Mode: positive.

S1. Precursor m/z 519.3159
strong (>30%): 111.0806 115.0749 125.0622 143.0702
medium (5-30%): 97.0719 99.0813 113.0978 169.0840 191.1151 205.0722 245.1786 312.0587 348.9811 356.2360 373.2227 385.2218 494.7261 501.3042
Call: Neutral losses: H2O to 501.3042. By mass alone: 99.0813 C6H11O+. RT 3.8 min.

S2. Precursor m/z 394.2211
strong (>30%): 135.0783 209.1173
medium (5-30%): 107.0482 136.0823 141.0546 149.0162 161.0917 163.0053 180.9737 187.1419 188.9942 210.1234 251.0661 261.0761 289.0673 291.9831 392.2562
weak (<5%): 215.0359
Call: Ion formula probably C21H32NO6+. Another ion of the same compound would help confirm this. RT 3.8 min.

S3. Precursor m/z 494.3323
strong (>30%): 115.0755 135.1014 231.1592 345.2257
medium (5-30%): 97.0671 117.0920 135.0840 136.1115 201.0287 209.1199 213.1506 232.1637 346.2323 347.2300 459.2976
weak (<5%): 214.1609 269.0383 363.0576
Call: [M+NH4]+ of C24H44O9; a weak lead is 2,2-bis(6-hydroxyhexanoyloxymethyl)butyl 6-hydroxyhexanoate, CCC(COC(=O)CCCCCO)(COC(=O)CCCCCO)COC(=O)CCCCCO or something close to it. RT 4.5 min.
Fragment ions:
115.0755: C6H11O2+
117.0920: C6H13O2+
135.1014: C6H15O3+
214.1609: C15H20N+
231.1592: C12H23O4+
345.2257: C18H33O6+ loss of C6H15NO3
459.2976: C24H43O8+ loss of H2O + NH3
Chance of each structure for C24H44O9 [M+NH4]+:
2,2-bis(6-hydroxyhexanoyloxymethyl)butyl 6-hydroxyhexanoate, CCC(COC(=O)CCCCCO)(COC(=O)CCCCCO)COC(=O)CCCCCO 0.41
none of these 0.59

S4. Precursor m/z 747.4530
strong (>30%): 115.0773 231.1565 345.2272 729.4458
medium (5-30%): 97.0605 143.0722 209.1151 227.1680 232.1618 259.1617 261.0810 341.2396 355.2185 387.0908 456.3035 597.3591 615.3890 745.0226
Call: Neutral losses: H2O to 729.4458. RT 4.8 min.

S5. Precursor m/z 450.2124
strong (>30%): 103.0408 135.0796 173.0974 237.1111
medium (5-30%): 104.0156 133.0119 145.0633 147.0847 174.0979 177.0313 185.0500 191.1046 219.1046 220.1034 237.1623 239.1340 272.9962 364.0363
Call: Ion formula probably C23H32NO8+. RT 4.9 min.
Fragment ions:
133.0119: C4H5O5+
135.0796: C9H11O+
173.0974: C12H13O+
237.1111: C13H17O4+
237.1623: C18H21+

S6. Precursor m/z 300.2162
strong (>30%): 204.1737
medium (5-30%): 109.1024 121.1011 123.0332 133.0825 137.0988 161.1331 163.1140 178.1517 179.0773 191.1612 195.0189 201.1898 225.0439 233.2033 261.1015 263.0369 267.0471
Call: Ion formula probably C16H30NO4+. Much of the strong signal is not assigned to this ion. RT 4.7 min.

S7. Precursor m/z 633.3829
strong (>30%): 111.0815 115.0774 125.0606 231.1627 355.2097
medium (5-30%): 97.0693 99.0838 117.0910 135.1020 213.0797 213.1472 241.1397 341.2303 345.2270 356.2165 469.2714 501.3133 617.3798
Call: By mass alone: 135.1020 C6H15O3+, 125.0606 C7H9O2+, 111.0815 C7H11O+. RT 4.3 min.

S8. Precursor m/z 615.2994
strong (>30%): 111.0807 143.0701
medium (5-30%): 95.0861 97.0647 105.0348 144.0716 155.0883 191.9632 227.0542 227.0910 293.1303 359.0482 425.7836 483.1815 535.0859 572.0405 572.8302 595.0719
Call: By mass alone: 95.0861 C7H11+. RT 4.0 min.

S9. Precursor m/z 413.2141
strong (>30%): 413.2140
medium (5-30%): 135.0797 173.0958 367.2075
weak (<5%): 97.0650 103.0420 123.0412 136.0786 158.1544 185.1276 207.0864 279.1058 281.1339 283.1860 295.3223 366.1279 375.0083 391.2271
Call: Formula candidates: C16H33N2O10+ 0.10. Neutral losses: CH2O2 to 367.2075. RT 4.4 min.

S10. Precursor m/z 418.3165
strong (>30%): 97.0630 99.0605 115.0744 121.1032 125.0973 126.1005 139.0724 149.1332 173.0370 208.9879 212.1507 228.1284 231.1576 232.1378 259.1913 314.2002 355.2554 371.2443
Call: By mass alone: 149.1332 C11H17+, 125.0973 C8H13O+. RT 4.6 min.

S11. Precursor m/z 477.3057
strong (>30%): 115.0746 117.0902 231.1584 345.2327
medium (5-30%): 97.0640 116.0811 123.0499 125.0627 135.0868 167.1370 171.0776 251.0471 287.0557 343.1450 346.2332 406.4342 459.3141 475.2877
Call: [M+H]+ of C24H44O9, probably 2,2-bis(6-hydroxyhexanoyloxymethyl)butyl 6-hydroxyhexanoate, CCC(COC(=O)CCCCCO)(COC(=O)CCCCCO)COC(=O)CCCCCO. RT 4.5 min.
Fragment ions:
97.0640: C6H9O+
115.0746: C6H11O2+ (*C(=O)CCCCCO)
117.0902: C6H13O2+ (*C(=O)CCCCCO)
231.1584: C12H23O4+
Chance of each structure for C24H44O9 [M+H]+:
2,2-bis(6-hydroxyhexanoyloxymethyl)butyl 6-hydroxyhexanoate, CCC(COC(=O)CCCCCO)(COC(=O)CCCCCO)COC(=O)CCCCCO 0.71
none of these 0.29

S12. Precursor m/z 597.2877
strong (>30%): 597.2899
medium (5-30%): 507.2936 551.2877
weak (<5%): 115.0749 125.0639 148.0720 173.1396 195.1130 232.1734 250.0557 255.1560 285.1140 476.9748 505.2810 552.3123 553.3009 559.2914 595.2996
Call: Neutral losses: CO2 to 553.3009. RT 4.6 min.

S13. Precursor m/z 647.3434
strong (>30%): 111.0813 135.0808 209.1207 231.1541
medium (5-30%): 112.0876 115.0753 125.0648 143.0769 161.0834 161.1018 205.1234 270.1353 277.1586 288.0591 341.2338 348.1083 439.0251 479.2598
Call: By mass alone: 111.0813 C7H11O+. RT 4.3 min.

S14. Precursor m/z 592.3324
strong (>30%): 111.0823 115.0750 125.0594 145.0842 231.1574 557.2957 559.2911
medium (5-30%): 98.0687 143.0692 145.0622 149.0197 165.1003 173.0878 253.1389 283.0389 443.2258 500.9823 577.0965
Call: Neutral losses: H2O + NH3 to 557.2957. RT 4.6 min.

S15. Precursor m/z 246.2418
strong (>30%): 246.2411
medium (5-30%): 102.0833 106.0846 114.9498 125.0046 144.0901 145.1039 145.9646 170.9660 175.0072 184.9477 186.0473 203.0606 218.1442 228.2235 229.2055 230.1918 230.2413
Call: Composition C14H32NO2+; not identified further. This scan alone may not settle the call. RT 3.7 min.

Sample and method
Instrument: maXis
Sample: method: C18 reversed phase, ESI positive, maXis Q-TOF; run type: blank
Project: Metabolomes from O. patagonica - V. mediterranei - V. coralliilyticus co-cultures
Accession: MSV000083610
